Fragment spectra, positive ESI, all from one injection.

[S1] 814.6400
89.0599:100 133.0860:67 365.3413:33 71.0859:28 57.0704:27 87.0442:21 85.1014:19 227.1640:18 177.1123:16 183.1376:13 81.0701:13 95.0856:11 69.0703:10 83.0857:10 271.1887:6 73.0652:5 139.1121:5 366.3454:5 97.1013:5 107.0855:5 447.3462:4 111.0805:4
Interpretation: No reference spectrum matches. No confident formula. Low-mass fragments fit 89.0599 C4H9O2+, 87.0442 C4H7O2+, 85.1014 C6H13+, 71.0859 C5H11+, 57.0704 C4H9+. Possible markers: 89.0599 (polyethylene glycol unit). It comes off at 316 s.

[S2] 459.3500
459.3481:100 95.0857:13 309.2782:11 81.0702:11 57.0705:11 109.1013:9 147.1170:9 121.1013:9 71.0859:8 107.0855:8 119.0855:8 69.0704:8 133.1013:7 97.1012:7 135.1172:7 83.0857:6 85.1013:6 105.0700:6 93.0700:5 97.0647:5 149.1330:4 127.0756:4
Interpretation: Ion formula probably C29H47O4+. Another ion of the same compound would help confirm this. Estimated probability 0.77. It comes off at 316 s.

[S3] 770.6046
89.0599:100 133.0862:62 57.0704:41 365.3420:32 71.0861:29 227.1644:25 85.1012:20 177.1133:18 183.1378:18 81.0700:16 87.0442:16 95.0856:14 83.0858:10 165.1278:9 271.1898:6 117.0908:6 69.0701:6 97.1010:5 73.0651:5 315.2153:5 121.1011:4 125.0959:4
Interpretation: Ion formula probably C40H84NO12+. A better scan would help confirm this. Estimated probability 0.71. It comes off at 319 s.
Structure candidates for C40H80O12 [M+NH4]+, most likely first: CCCCCCCCC=CCCCCCCCCOCCOCCOCCOCCOCCOCCOCCOCCOCCOCCOCCO (in silico), p=0.13 | none of these, p=0.87

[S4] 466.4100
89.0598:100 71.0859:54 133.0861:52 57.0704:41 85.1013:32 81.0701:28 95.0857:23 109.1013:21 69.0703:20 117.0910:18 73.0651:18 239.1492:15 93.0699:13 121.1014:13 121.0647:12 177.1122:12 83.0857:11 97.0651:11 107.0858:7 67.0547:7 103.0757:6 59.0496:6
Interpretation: Peaks explained: 85.1013 C6H13+, 71.0859 C5H11+, 57.0704 C4H9+. Tentatively CCCCCCCCCCCCCCCOCCOCCOCCOCCOCCO or a related isomer (C25H52O6, [M+NH4]+). Estimated probability 0.50. It comes off at 317 s.
Structure candidates for C25H52O6 [M+NH4]+, most likely first: CCCCCCCCCCCCCCCOCCOCCOCCOCCOCCO, p=0.29 | CC(C)CCCC(C)CCCC(C)CCOCCOCCOCCOCCOCCO, p=0.03 | none of these, p=0.68

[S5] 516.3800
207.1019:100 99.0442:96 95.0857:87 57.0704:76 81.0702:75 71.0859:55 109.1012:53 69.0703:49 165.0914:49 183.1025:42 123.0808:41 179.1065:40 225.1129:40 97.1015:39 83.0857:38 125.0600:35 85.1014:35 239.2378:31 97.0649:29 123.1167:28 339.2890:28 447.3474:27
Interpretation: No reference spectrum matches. Tentative formulas, best first: C30H50N3O4+ (100% of fragment height). Low-mass fragments fit 109.1012 C8H13+, 95.0857 C7H11+, 81.0702 C6H9+, 71.0859 C5H11+, 57.0704 C4H9+. It comes off at 320 s.

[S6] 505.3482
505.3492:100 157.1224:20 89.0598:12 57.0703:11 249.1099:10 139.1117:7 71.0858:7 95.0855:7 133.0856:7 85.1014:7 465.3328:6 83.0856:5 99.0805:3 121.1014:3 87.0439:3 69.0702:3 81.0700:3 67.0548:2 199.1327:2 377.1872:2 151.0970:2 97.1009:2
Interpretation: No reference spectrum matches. Tentative formulas, best first: C25H49N2O8+ (97% of fragment height). Low-mass fragments fit 95.0855 C7H11+, 89.0598 C4H9O2+, 85.1014 C6H13+, 71.0858 C5H11+, 57.0703 C4H9+. Possible markers: 89.0598 (polyethylene glycol unit). It comes off at 319 s.

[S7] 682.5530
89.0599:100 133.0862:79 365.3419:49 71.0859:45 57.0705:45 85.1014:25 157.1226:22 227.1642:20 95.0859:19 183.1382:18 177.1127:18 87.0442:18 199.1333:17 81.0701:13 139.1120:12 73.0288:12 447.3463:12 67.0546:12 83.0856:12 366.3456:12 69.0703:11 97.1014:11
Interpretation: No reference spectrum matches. No confident formula. Low-mass fragments fit 133.0862 C6H13O3+, 89.0599 C4H9O2+, 85.1014 C6H13+, 71.0859 C5H11+, 57.0705 C4H9+. Possible markers: 133.0862 (polyethylene glycol unit), 89.0599 (polyethylene glycol unit). It comes off at 320 s.

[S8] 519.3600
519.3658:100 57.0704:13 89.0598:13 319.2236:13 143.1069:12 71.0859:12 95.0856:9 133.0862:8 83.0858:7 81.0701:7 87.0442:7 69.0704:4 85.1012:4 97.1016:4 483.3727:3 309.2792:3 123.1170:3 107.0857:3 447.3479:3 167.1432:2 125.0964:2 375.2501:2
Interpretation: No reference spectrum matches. No confident formula. Low-mass fragments fit 143.1069 C8H15O2+, 95.0856 C7H11+, 89.0598 C4H9O2+, 71.0859 C5H11+, 57.0704 C4H9+. Possible markers: 89.0598 (polyethylene glycol unit). It comes off at 320 s.

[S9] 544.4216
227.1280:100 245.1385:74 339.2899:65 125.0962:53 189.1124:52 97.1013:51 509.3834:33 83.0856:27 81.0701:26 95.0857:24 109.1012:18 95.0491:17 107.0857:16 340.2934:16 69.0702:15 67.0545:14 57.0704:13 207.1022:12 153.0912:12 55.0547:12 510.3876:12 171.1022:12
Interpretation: Ion formula probably C30H58NO7+. It comes off at 317 s.

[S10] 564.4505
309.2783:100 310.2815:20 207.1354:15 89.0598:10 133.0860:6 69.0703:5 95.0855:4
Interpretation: Fragments: 309.2783 C20H37O2+, 95.0855 C7H11+, 69.0703 C5H9+. Tentatively CCCCCCCCC=CCCCCCCCC(=O)OCCOCCOCCOCCOCCOCCO or a related isomer (C30H58O8, [M+NH4]+). Estimated probability 0.62. It comes off at 316 s.
Structure candidates for C30H58O8 [M+NH4]+, most likely first: CCCCCCCCC=CCCCCCCCC(=O)OCCOCCOCCOCCOCCOCCO, p=0.62 | none of these, p=0.38

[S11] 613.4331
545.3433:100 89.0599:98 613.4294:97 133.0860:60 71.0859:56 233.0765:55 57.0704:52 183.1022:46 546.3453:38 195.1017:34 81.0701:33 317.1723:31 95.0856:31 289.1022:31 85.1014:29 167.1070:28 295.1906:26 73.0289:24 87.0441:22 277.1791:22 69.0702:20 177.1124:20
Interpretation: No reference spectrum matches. No confident formula. Low-mass fragments fit 95.0856 C7H11+, 89.0599 C4H9O2+, 81.0701 C6H9+, 71.0859 C5H11+, 57.0704 C4H9+. Possible markers: 89.0599 (polyethylene glycol unit). It comes off at 315 s.

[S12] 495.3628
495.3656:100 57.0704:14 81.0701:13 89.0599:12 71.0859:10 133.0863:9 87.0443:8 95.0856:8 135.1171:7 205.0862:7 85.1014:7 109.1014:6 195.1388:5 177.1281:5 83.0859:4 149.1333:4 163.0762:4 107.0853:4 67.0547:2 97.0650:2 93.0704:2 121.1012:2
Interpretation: Ion formula probably C27H52NaO6+. It comes off at 319 s.

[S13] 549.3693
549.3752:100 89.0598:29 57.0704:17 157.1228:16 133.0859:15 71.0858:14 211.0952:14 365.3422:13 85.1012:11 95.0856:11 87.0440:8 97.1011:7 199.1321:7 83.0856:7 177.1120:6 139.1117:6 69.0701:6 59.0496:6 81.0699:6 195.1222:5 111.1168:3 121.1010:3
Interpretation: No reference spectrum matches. No confident formula. Low-mass fragments fit 157.1228 C9H17O2+, 89.0598 C4H9O2+, 85.1012 C6H13+, 71.0858 C5H11+, 57.0704 C4H9+. Possible markers: 89.0598 (polyethylene glycol unit). It comes off at 317 s.

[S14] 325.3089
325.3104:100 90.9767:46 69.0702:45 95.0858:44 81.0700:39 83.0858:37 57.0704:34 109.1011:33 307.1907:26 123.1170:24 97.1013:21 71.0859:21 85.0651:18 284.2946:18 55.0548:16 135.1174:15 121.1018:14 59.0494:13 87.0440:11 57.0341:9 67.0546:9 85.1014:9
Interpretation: Composition C21H41O2+; not identified further. Estimated probability 1.00. It comes off at 319 s.

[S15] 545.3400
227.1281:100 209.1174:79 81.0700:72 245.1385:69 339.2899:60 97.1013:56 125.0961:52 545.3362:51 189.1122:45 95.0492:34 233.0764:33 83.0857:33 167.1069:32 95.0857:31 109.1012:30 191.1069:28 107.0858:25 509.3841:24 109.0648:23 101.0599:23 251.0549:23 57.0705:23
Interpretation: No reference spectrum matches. No confident formula. Low-mass fragments fit 109.1012 C8H13+, 97.1013 C7H13+, 95.0857 C7H11+, 83.0857 C6H11+, 81.0700 C6H9+. It comes off at 317 s.

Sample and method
Source: Homo sapiens
MS platform: Q Exactive
This injection: method: C18 reverse phase, positive ESI, Q Exactive; time: day 1; material: arm skin swab; extract: ethanol-water (9:1)
Keywords: SEED, untargeted metabolomics, fecal
